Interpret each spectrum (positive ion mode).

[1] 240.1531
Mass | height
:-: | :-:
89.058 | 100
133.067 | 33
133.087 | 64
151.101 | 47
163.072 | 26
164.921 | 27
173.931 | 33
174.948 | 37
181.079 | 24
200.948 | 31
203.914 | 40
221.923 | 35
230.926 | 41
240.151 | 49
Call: Best ion formula, uncertain: C10H23O6+. What was isolated is the M+1 isotope of that ion. RT = 87 s

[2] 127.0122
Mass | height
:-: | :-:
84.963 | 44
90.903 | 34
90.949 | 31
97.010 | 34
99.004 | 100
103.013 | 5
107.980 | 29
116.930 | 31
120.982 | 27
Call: Reads as inorganic or metal-containing ion. A better scan would help confirm this. Confidence 0.75. RT = 184 s

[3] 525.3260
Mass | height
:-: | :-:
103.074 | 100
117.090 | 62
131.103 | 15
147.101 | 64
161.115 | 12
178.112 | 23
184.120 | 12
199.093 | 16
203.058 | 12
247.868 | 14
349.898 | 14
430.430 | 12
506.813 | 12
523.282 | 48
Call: No confident match or formula. RT = 269 s

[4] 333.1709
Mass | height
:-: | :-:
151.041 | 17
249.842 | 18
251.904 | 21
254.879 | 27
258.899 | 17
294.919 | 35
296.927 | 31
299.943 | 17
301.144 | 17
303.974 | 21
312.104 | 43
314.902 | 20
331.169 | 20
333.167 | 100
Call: Neutral losses: CH4O to 301.144. RT = 171 s

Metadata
Sample origin: Homo sapiens
Acquired on: maXis
Extract: ethanol-water 1:1
Material: facial skin swab
Method: C18 reverse phase, ESI positive, maXis
Clinical group: healthy
Study: Shiseido skin samples
